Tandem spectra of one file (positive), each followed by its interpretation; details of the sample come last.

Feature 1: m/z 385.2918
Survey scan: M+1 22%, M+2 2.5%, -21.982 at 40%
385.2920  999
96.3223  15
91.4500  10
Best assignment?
Ion formula C20H42NaO5+; adduct and structure open. This ion alone may not settle the call. RT = 7.2 min Collision energy 60.

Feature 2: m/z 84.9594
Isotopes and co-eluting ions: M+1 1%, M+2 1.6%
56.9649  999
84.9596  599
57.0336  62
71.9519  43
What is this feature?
Likely inorganic or metal-containing ion. RT = 7.4 min Collision energy 60.

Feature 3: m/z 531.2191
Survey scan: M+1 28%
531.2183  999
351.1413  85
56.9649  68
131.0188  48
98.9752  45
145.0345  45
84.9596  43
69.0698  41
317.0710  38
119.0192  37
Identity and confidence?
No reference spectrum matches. No confident formula. By mass alone: 69.0698 C5H9+. RT = 7.2 min Collision energy 60.

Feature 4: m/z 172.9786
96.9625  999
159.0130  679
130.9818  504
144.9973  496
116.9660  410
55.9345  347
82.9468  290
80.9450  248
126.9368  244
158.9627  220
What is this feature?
Likely inorganic or metal-containing ion. The spectrum may be mixed. RT = 7.4 min Collision energy 60.

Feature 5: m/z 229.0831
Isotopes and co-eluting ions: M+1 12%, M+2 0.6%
229.0838  999 (precursor)
145.0259  486 (C7H6NaO2+)
107.0487  325 (C7H7O+)
95.0855  289 (C7H11+)
67.0543  247 (C5H7+)
81.0698  222 (C6H9+)
91.0540  220 (C7H7+)
135.0436  193 (C8H7O2+)
56.9649  179
69.0700  179 (C5H9+)
What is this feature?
Likely formula C12H14O3 ([M+Na]+, ion C12H14NaO3+). This ion alone may not settle the call. RT = 7.3 min Collision energy 60.

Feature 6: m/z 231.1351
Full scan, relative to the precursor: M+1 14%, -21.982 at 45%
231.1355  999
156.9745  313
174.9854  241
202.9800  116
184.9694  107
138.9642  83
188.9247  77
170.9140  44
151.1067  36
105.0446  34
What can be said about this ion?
Likely inorganic or metal-containing ion. RT = 7.4 min Collision energy 60.

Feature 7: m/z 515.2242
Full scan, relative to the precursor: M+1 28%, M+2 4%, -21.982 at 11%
515.2250  999 (precursor)
351.1411  44 (C16H24NaO7+)
114.0911  27
430.1610  14
457.1819  12 (C23H30NaO8+)
93.0698  12 (C7H9+)
121.1012  10 (C9H13+)
79.0544  9 (C6H7+)
91.0539  8 (C7H7+)
81.0697  7 (C6H9+)
What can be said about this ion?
Likely formula C26H36O9 ([M+Na]+, ion C26H36NaO9+). This ion alone may not settle the call. RT = 7.3 min Collision energy 60.

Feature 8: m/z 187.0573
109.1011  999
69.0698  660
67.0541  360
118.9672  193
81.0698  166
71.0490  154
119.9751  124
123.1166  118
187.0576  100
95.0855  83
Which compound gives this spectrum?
Likely inorganic or metal-containing ion. This scan alone may not settle the call. The spectrum may be mixed. RT = 7.3 min Collision energy 60.

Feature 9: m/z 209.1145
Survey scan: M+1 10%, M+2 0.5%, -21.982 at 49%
84.9596  999
91.0542  525 (C7H7+)
209.1148  356 (precursor)
107.0854  284 (C8H11+)
81.0699  278 (C6H9+)
79.0541  233 (C6H7+)
56.9649  233
95.0491  230 (C6H7O+)
133.1010  223 (C10H13+)
93.0697  194 (C7H9+)
What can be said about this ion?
Likely formula C10H18O3 ([M+Na]+, ion C10H18NaO3+). RT = 7.2 min Collision energy 60.
Possible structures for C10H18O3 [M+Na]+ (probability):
0.25 Epomediol, CC1(C)OC2(C)C(O)CC1CC2O
0.75 none of these

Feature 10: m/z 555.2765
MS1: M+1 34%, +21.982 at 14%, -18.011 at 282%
555.2783  999 (precursor)
455.1893  40 (C20H32NaO10+)
91.0541  38 (C7H7+)
335.0937  37 (C11H20NaO10+)
119.0857  23 (C9H11+)
138.8177  19
93.0697  17 (C7H9+)
105.0700  14 (C8H9+)
333.0787  12 (C11H18NaO10+)
107.0857  11 (C8H11+)
What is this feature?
Ion formula probably C26H44NaO11+. This ion alone may not settle the call. RT = 7.4 min Collision energy 60.

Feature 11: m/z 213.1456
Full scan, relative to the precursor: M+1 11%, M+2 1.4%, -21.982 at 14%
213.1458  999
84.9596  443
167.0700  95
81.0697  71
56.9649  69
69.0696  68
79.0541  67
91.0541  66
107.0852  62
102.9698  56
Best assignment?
Ion formula probably C10H22NaO3+. RT = 7.4 min Collision energy 60.

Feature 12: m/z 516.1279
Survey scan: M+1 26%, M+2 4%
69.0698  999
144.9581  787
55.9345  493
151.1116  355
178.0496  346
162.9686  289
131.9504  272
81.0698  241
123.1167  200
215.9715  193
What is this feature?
Reads as iron adduct ion (FeC18H35NO10Cl+). RT = 7.2 min Collision energy 60.

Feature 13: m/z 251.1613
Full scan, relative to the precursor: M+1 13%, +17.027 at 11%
251.1616  999 (precursor)
105.0698  27 (C8H9+)
59.0492  26 (C3H7O+)
91.0540  23 (C7H7+)
79.0540  20 (C6H7+)
81.0698  20 (C6H9+)
93.0698  20 (C7H9+)
119.0854  15 (C9H11+)
145.1008  14 (C11H13+)
107.0857  14 (C8H11+)
Annotation?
Ion formula probably C13H24NaO3+. RT = 7.4 min Collision energy 60.

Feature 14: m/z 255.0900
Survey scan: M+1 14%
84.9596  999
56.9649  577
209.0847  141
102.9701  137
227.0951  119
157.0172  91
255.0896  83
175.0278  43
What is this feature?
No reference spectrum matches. No confident formula. Losses from the precursor: CO to 227.0951, CH2O2 to 209.0847. RT = 7.4 min Collision energy 60.

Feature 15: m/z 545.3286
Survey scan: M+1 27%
545.3283  999 (precursor)
365.2658  115 (C20H38NaO4+)
375.1248  16 (C14H24NaO10+)
203.0526  8 (C6H12NaO6+)
383.2716  7
93.0696  5 (C7H9+)
Annotation?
Likely formula C26H50O10 ([M+Na]+, ion C26H50NaO10+). RT = 7.2 min Collision energy 60.

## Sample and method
Mass spectrometer: Thermo Q Exactive Orbitrap
Sample metadata: run type: pooled QC; method: positive mode; material: Plant; chromatography: Reversed phase; ACQUITY UPLC BEH C18 (100 x 2.1mm,1.7um)
Study: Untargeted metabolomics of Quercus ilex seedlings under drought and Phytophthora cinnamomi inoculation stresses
